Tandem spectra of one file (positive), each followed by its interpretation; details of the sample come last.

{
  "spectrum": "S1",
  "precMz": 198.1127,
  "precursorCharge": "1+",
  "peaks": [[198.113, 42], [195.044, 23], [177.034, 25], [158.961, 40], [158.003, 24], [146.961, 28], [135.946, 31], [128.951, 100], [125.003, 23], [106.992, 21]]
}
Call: Formula: undetermined. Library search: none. It comes off at 1.2 min.

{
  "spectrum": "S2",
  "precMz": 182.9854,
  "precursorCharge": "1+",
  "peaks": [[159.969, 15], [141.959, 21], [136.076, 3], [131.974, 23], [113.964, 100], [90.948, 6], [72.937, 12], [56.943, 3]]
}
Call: Reads as inorganic or metal-containing ion. It comes off at 1.2 min.

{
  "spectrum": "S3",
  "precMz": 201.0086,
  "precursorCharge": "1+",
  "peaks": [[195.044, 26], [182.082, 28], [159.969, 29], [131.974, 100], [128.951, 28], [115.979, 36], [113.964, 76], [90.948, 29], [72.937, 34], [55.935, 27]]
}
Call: Probably not a sample metabolite as such: iron adduct ion, FeC7H10N2Na+. This scan alone may not settle the call. It comes off at 1.2 min.

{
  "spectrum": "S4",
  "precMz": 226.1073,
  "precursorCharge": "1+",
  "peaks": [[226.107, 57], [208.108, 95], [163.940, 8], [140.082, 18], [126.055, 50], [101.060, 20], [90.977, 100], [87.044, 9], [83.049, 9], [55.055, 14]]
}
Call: Composition C11H16NO4+; not identified further. This scan alone may not settle the call. It comes off at 1.2 min.

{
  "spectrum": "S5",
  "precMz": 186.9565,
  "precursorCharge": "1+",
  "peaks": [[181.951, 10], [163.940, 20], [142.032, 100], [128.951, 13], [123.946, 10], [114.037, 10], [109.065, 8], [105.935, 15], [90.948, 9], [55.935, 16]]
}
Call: Reads as inorganic or metal-containing ion. It comes off at 1.2 min.

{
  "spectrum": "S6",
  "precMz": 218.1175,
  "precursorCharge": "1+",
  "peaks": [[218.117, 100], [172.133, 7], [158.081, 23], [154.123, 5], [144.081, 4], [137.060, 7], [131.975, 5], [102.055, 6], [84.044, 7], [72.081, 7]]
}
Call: Ion formula probably C13H16NO2+. This scan alone may not settle the call. It comes off at 1.2 min.

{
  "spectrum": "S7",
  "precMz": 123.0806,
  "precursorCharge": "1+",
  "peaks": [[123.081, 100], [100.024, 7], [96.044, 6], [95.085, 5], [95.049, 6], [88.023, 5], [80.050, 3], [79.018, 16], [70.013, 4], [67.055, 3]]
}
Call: Likely formula C8H10O ([M+H]+, ion C8H11O+). It comes off at 1.2 min.

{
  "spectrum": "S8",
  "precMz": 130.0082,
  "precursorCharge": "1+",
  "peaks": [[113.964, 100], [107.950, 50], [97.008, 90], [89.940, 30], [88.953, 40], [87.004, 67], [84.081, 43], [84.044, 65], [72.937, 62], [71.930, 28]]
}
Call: Formula: undetermined. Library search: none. It comes off at 1.3 min.

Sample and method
Organism: Homo sapiens
Instrument: Q Exactive
Method: positive mode, Q Exactive
Clinical group: schizophrenia
Material: stool
Dataset: Schizophrenia and aging study
Keywords: Metabolomics, Stool, LC/MS
